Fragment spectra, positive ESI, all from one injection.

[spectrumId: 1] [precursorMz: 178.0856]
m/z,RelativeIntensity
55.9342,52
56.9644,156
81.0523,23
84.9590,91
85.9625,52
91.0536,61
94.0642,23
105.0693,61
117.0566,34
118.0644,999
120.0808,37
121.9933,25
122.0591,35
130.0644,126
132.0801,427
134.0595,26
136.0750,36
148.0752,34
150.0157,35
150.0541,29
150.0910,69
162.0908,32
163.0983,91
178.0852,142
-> Ion C10H12NO2+, likely [M+H]+ of C10H11NO2; structure open. It comes off at 6.8 min.
Assigned peaks: 91.0536: C7H7+ loss of C3H5NO2; 105.0693: C8H9+ loss of C2H3NO2; 118.0644: C8H8N+ loss of C2H4O2; 130.0644: C9H8N+ loss of CH4O2; 132.0801: C9H10N+ loss of CH2O2; 150.0910: C9H12NO+ loss of CO; 178.0852: C10H12NO2+ precursor

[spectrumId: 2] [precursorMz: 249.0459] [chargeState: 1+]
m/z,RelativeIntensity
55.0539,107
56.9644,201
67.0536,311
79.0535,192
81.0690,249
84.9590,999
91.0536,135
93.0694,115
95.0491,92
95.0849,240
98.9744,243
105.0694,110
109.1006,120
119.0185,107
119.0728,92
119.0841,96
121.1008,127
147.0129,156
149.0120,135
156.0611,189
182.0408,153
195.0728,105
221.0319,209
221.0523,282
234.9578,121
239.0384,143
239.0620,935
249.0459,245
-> Small ions: 67.0536 C5H7+, 55.0539 C4H7+. No formula scored well. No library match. It comes off at 7.0 min.

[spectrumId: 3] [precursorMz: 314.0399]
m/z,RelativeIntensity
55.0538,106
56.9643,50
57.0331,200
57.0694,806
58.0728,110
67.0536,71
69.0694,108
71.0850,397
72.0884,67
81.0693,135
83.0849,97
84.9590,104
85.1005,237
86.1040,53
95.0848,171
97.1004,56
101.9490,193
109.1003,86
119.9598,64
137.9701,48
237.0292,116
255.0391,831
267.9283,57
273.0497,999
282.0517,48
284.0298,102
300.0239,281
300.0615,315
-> Small ions: 109.1003 C8H13+, 97.1004 C7H13+, 95.0848 C7H11+, 85.1005 C6H13+, 83.0849 C6H11+, 81.0693 C6H9+, 71.0850 C5H11+, 69.0694 C5H9+, 67.0536 C5H7+, 57.0694 C4H9+, 57.0331 C3H5O+, 55.0538 C4H7+. No formula scored well. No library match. It comes off at 7.0 min.

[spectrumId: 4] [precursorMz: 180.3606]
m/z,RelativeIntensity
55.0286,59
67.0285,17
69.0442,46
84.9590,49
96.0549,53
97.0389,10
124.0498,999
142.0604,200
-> No formula scored well. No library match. It comes off at 7.0 min.

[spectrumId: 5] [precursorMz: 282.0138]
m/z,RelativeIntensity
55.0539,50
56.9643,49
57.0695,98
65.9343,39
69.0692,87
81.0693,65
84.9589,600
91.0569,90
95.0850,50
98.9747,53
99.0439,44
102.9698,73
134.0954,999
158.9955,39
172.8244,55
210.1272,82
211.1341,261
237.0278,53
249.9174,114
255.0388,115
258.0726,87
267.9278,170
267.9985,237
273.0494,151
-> Small ions: 81.0693 C6H9+, 69.0692 C5H9+, 57.0695 C4H9+, 55.0539 C4H7+. No formula scored well. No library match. It comes off at 7.0 min.

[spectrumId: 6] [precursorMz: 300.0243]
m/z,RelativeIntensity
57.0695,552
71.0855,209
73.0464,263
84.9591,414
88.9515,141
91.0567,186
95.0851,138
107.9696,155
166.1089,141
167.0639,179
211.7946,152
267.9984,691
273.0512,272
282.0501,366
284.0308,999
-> Small ions: 95.0851 C7H11+, 71.0855 C5H11+, 57.0695 C4H9+. No formula scored well. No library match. It comes off at 7.0 min.

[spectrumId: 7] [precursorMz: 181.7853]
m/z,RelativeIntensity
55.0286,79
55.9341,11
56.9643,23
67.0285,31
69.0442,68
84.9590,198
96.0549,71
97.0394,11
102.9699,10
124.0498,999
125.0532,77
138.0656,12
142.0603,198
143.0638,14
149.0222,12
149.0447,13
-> No formula scored well. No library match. It comes off at 7.0 min.

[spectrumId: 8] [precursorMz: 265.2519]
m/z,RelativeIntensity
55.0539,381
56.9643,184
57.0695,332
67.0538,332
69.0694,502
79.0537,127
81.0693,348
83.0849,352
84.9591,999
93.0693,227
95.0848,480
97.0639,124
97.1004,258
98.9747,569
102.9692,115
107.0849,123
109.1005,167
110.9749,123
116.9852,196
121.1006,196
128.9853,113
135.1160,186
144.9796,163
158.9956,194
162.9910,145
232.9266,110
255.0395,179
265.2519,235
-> Composition C18H33O+; not identified further. It comes off at 7.0 min.
Assigned peaks: 55.0539: C4H7+; 57.0695: C4H9+; 67.0538: C5H7+ loss of C13H26O; 69.0694: C5H9+ loss of C13H24O; 79.0537: C6H7+ loss of C12H26O; 81.0693: C6H9+ loss of C12H24O; 83.0849: C6H11+ loss of C12H22O; 93.0693: C7H9+ loss of C11H24O; 95.0848: C7H11+ loss of C11H22O; 97.0639: C6H9O+ loss of C12H24; 97.1004: C7H13+ loss of C11H20O; 107.0849: C8H11+ loss of C10H22O; 109.1005: C8H13+ loss of C10H20O; 121.1006: C9H13+ loss of C9H20O; 135.1160: C10H15+ loss of C8H18O; 265.2519: C18H33O+ precursor

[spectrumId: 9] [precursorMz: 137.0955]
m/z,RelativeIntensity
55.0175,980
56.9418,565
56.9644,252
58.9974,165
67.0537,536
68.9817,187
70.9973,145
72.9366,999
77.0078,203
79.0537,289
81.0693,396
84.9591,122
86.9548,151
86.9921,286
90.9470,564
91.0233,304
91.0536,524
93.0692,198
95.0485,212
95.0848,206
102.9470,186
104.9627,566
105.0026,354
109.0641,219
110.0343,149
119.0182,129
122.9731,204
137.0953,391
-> Composition C9H13O+; not identified further. This ion alone may not settle the call. Much of the strong signal is not assigned to this ion. It comes off at 7.0 min.

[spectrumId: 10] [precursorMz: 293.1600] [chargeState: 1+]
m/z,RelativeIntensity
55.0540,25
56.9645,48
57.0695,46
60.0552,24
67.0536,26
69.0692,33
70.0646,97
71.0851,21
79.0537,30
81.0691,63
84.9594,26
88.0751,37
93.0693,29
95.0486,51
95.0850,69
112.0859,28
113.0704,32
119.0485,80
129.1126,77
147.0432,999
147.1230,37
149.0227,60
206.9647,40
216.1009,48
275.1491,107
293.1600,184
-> [M+H]+ of C14H20N4O3; a weak lead is N=C(N)NCC(O)CCNC(=O)C=Cc1ccc(O)cc1 or something close to it. Class: Cinnamic acids and derivatives. It comes off at 7.1 min.
Chance of each structure for C14H20N4O3 [M+H]+: N=C(N)NCC(O)CCNC(=O)C=Cc1ccc(O)cc1: 0.34; NC(N)=NCCC(O)CNC(=O)C=Cc1ccc(O)cc1: 0.16; none of these: 0.50
Assigned peaks: 57.0695: C4H9+; 70.0646: C4H8N+; 81.0691: C6H9+; 95.0486: C6H7O+ loss of C8H14N4O2; 95.0850: C7H11+ loss of C7H10N4O3; 119.0485: C8H7O+ loss of C6H14N4O2; 129.1126: C5H13N4+ loss of C9H8O3; 147.0432: C9H7O2+ loss of C5H14N4O; 149.0227: C8H5O3+ loss of C6H16N4; 216.1009: C13H14NO2+ loss of CH7N3O; 275.1491: C14H19N4O2+ loss of H2O; 293.1600: C14H21N4O3+ precursor

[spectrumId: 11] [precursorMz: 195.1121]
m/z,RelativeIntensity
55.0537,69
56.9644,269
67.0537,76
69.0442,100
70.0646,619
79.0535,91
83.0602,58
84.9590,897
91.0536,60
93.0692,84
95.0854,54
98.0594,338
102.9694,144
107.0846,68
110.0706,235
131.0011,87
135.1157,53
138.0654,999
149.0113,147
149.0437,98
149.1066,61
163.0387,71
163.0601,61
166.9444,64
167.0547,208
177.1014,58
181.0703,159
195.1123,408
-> Best ion formula, uncertain: C10H15N2O2+. Much of the strong signal is not assigned to this ion. It comes off at 7.1 min.

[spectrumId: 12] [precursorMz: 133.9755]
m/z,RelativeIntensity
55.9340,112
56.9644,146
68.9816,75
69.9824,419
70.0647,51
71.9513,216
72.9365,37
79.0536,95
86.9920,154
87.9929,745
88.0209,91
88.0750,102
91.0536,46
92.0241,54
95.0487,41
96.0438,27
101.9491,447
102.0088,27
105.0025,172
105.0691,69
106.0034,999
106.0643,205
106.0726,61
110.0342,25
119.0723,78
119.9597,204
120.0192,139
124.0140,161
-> Losses from the precursor: CH4O to 101.9491. No formula scored well. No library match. It comes off at 7.2 min.

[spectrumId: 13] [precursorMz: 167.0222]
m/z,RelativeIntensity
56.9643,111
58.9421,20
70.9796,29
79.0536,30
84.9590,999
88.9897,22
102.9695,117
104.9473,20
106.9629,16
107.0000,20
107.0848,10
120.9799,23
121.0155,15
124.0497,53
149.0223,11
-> Reads as inorganic or metal-containing ion. It comes off at 7.2 min.

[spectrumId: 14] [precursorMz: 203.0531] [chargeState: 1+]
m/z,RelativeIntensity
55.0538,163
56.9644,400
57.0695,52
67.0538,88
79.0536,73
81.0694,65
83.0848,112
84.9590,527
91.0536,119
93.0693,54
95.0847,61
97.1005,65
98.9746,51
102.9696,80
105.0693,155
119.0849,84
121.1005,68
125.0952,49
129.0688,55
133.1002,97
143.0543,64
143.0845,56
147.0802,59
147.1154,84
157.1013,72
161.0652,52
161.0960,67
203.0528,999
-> Best ion formula, uncertain: C7H8N4NaO2+. This ion alone may not settle the call. It comes off at 7.2 min.

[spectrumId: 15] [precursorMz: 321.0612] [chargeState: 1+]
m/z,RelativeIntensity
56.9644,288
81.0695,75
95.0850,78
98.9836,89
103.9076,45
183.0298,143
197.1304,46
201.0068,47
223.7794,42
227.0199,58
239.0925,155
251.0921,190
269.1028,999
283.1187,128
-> Small ions: 95.0850 C7H11+, 81.0695 C6H9+. No formula scored well. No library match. It comes off at 7.3 min.

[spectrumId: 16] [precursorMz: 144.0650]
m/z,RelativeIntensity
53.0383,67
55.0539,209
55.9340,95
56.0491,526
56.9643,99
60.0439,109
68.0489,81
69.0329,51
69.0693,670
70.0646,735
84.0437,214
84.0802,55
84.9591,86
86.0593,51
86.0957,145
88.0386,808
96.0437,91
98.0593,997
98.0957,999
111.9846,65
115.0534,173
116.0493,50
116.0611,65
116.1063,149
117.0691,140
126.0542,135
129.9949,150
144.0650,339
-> Composition C6H10NO3+; not identified further. It comes off at 7.3 min.
Assigned peaks: 53.0383: C4H5+ loss of C2H5NO3; 55.0539: C4H7+ loss of C2H3NO3; 56.0491: C3H6N+ loss of C3H4O3; 60.0439: C2H6NO+ loss of C4H4O2; 68.0489: C4H6N+ loss of C2H4O3; 69.0329: C4H5O+ loss of C2H5NO2; 69.0693: C5H9+ loss of CHNO3; 70.0646: C4H8N+ loss of C2H2O3; 84.0437: C4H6NO+ loss of C2H4O2; 86.0593: C4H8NO+ loss of C2H2O2; 88.0386: C3H6NO2+ loss of C3H4O; 96.0437: C5H6NO+ loss of CH4O2; 98.0593: C5H8NO+ loss of CH2O2; 126.0542: C6H8NO2+ loss of H2O; 144.0650: C6H10NO3+ precursor

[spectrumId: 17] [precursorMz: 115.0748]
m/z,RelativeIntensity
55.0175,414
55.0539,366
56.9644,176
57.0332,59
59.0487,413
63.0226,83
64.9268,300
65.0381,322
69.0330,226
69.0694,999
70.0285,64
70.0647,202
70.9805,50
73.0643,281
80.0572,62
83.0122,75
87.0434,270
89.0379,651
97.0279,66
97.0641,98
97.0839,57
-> Losses from the precursor: C2H4 to 87.0434, C2H2O to 73.0643, CH2O2 to 69.0694, C2H4O2 to 55.0539. Small ions: 97.0641 C6H9O+, 87.0434 C4H7O2+, 73.0643 C4H9O+, 70.0647 C4H8N+, 70.0285 C3H4NO+, 69.0694 C5H9+, 69.0330 C4H5O+, 59.0487 C3H7O+, 57.0332 C3H5O+, 55.0539 C4H7+, 55.0175 C3H3O+. No formula scored well. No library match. It comes off at 7.3 min.

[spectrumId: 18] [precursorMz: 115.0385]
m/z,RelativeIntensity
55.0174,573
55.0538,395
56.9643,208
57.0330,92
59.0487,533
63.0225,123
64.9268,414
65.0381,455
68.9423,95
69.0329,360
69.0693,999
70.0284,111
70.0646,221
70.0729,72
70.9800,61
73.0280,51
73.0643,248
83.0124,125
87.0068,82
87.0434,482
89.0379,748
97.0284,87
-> Losses from the precursor: CO to 87.0434, CH4O to 83.0124, CH2O2 to 69.0329, C2H4O2 to 55.0174. Small ions: 87.0434 C4H7O2+, 87.0068 C3H3O3+, 83.0124 C4H3O2+, 73.0280 C3H5O2+, 70.0284 C3H4NO+, 69.0329 C4H5O+, 65.0381 C5H5+, 63.0225 C5H3+, 59.0487 C3H7O+, 57.0330 C3H5O+, 55.0538 C4H7+, 55.0174 C3H3O+. No formula scored well. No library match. It comes off at 7.4 min.

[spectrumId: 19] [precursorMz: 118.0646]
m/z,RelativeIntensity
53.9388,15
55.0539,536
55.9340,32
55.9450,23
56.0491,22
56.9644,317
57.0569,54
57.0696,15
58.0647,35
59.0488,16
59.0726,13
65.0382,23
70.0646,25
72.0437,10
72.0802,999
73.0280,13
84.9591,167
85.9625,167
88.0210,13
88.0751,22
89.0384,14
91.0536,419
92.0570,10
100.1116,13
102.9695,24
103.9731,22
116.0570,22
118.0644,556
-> Best ion formula, uncertain: C8H8N+. Much of the strong signal is not assigned to this ion. It comes off at 7.5 min.

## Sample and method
Organism or sample type: Homo sapiens
Instrument: Orbitrap Fusion Lumos
Study design: Reference plasma materials (RM 8231 Frozen Human Plasma Suite and SRM 1950) were analysed by LC-MS metabolomics for quality assurance. The suite has several plasma materials measured in replicate, with experimental blanks.
Method: C18 HSS T3, positive mode
Extract: cold ethanol protein precipitation
Material: plasma (NIST SRM 1950)
Project: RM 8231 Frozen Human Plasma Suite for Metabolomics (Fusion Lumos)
